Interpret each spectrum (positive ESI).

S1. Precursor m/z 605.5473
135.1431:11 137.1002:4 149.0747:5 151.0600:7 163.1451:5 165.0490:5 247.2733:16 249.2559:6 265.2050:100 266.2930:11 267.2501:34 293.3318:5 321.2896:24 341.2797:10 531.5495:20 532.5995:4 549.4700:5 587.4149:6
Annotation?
Composition C39H73O4+; not identified further. A better scan would help confirm this. Eluted at 4702 s.

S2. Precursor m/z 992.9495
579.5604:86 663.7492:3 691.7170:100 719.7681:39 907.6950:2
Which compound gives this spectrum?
Ion formula probably C63H126NO6+. A better scan would help confirm this. Eluted at 4675 s.

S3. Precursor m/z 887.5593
282.9847:76[C7H8O10P+] 284.9276:3 602.5475:3 603.5234:7 605.6409:34 627.5553:100[C38H75O6+] 630.6675:3 645.7394:4 764.2955:2
Which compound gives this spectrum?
A weak lead: PI 38:4, C47H83O13P, [M+H]+. A better scan would help confirm this. Estimated probability 0.69. Eluted at 4705 s.

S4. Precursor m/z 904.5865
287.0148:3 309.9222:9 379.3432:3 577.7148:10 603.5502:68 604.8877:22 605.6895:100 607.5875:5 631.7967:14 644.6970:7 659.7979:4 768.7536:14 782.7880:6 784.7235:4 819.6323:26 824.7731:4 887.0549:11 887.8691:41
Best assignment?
Ion formula probably C47H87NO13P+. Much of the strong signal is not assigned to this ion. Eluted at 4769 s.

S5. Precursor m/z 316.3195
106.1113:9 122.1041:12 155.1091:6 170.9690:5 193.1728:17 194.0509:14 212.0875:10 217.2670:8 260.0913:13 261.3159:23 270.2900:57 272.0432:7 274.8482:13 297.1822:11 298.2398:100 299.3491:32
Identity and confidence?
Ion formula probably C19H42NO2+. Eluted at 4784 s.

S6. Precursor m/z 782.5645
184.0118:17[C5H8NNaO3P+] 509.4473:7 523.6114:5 537.5629:6 599.5471:20 627.6487:2 641.6539:4 723.5321:100[C42H76O7P+] 724.5323:12
Identity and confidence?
Likely the lipid PC 34:1 (C42H82NO8P, [M+Na]+). A better scan would help confirm this. Estimated probability 0.89. Eluted at 4812 s.

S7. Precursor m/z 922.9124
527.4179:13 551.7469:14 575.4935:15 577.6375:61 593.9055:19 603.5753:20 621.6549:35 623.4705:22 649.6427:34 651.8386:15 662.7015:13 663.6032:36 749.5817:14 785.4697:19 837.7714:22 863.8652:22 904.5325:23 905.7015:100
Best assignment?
Ion formula probably C59H120NO5+. Eluted at 4681 s.

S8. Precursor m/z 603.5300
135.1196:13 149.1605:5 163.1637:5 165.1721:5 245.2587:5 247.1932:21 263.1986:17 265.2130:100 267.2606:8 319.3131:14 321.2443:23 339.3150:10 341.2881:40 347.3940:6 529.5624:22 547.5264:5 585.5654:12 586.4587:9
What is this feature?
Composition C39H71O4+; not identified further. A better scan would help confirm this. Much of the strong signal is not assigned to this ion. Eluted at 4655 s.

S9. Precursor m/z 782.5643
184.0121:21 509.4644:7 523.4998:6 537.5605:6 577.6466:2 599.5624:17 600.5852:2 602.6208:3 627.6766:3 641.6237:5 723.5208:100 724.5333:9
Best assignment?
Composition C42H82NNaO8P+; not identified further. A better scan would help confirm this. Eluted at 4686 s.

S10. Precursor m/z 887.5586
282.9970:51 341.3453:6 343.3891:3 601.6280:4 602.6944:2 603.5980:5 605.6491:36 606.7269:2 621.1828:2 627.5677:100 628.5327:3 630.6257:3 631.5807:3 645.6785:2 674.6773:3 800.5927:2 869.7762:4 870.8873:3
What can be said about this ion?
Ion C45H85NaO13P+, likely [M+Na]+ of C45H85O13P; structure open. A better scan would help confirm this. Estimated probability 0.93. Eluted at 4646 s.

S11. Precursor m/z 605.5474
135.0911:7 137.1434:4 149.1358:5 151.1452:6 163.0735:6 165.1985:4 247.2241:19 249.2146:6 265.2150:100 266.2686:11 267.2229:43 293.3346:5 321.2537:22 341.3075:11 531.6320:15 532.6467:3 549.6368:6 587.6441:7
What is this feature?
Ion formula probably C39H73O4+. Eluted at 4766 s.

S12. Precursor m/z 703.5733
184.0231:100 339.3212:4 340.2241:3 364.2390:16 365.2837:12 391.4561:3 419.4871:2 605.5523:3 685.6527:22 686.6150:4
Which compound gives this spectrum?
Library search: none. Ranked ion formulas (unconfirmed): C39H80N2O6P+ (score 0.10, explains 57%). Eluted at 4666 s.

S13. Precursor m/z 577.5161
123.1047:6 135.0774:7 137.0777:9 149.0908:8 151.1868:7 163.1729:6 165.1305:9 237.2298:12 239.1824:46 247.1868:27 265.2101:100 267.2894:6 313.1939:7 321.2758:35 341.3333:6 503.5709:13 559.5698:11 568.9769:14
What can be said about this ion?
Composition C37H69O4+; not identified further. A better scan would help confirm this. Eluted at 4799 s.

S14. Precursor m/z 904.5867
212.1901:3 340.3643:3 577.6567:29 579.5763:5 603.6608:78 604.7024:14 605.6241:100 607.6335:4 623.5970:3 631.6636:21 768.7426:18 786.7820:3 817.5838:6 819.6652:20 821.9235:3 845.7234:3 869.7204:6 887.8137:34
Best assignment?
Ion formula probably C47H87NO13P+. Eluted at 4707 s.

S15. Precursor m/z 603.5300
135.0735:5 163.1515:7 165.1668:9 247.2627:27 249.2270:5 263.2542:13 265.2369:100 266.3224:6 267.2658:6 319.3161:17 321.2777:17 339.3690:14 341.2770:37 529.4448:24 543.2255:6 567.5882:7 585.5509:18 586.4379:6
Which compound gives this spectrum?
Composition C39H71O4+; not identified further. A better scan would help confirm this. Much of the strong signal is not assigned to this ion. Eluted at 4803 s.

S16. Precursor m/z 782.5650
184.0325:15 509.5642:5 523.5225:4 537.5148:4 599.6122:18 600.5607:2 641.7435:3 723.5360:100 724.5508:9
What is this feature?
Composition C42H82NNaO8P+; not identified further. A better scan would help confirm this. Eluted at 4749 s.

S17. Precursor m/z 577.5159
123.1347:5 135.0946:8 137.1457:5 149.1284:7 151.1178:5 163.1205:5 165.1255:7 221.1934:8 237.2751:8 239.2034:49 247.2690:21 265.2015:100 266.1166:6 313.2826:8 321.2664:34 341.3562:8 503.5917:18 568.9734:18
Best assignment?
Composition C37H69O4+; not identified further. A better scan would help confirm this. Much of the strong signal is not assigned to this ion. Eluted at 4735 s.

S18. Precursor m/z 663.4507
95.0850:3 97.1011:2 439.2011:18[C26H32O4P+] 495.2632:100[C30H40O4P+] 551.3260:51[C34H48O4P+] 607.3885:14[C38H56O4P+]
Annotation?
[M+H]+ of C42H63O4P; probably Tris(2,4-di-tert-butylphenyl)phosphate, CC(C)(C)c1ccc(OP(=O)(Oc2ccc(C(C)(C)C)cc2C(C)(C)C)Oc2ccc(C(C)(C)C)cc2C(C)(C)C)c(C(C)(C)C)c1 or a near isomer. Estimated probability 0.75. Eluted at 4766 s.
Chance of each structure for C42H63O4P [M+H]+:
  43% Tris(2,4-di-tert-butylphenyl)phosphate, CC(C)(C)c1ccc(OP(=O)(Oc2ccc(C(C)(C)C)cc2C(C)(C)C)Oc2ccc(C(C)(C)C)cc2C(C)(C)C)c(C(C)(C)C)c1
  4% tris(3,5-ditert-butylphenyl) phosphate, CC(C)(C)c1cc(OP(=O)(Oc2cc(C(C)(C)C)cc(C(C)(C)C)c2)Oc2cc(C(C)(C)C)cc(C(C)(C)C)c2)cc(C(C)(C)C)c1
  53% other

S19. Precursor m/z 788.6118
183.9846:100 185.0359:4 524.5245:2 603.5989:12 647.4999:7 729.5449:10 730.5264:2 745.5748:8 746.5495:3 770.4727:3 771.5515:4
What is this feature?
Ion formula probably C44H87NO8P+. Much of the strong signal is not assigned to this ion. Eluted at 4661 s.

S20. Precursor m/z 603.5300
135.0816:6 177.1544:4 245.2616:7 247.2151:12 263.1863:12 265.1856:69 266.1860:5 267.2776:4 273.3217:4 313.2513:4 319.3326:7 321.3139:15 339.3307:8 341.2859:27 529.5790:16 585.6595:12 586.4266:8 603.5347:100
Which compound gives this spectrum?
Composition C39H71O4+; not identified further. A better scan would help confirm this. Much of the strong signal is not assigned to this ion. Eluted at 4728 s.

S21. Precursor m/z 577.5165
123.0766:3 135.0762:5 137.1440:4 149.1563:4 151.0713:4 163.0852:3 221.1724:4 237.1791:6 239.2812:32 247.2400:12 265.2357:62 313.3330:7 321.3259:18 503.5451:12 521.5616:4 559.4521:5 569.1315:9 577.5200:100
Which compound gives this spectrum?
Composition C37H69O4+; not identified further. A better scan would help confirm this. Much of the strong signal is not assigned to this ion. Eluted at 4672 s.

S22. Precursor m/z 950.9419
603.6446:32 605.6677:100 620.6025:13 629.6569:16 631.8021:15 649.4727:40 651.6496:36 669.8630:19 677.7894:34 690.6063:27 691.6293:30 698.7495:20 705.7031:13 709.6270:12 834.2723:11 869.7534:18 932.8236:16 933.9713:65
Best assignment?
Ion formula probably C61H124NO5+. A better scan would help confirm this. Eluted at 4737 s.

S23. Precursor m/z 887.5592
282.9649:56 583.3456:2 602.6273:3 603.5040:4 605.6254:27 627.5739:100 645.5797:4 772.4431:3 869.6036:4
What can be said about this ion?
Composition C45H85NaO13P+; not identified further. A better scan would help confirm this. Eluted at 4770 s.

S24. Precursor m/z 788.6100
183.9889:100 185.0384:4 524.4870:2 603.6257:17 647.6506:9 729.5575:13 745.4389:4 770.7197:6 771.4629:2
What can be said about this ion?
Ion formula probably C44H87NO8P+. A better scan would help confirm this. Eluted at 4789 s.

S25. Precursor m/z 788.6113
184.0121:100 184.9409:8 603.6796:15[C43H87+] 647.6083:6[C39H84O4P+] 648.5895:4 729.5859:13 745.6352:4 770.7892:4 771.8000:3
Annotation?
Ion formula probably C44H87NO8P+. Estimated probability 0.66. Eluted at 4725 s.

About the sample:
Sample origin: Homo sapiens
Instrument: LTQ Orbitrap Velos
Preparation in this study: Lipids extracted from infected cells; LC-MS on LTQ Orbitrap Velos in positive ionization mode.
This injection: material: cells; dose: MOI 5; strain: 2B4; time: 24 h post-infection; method: lipidomics, positive ionization, LTQ Orbitrap Velos; treatment: mock infection
Project: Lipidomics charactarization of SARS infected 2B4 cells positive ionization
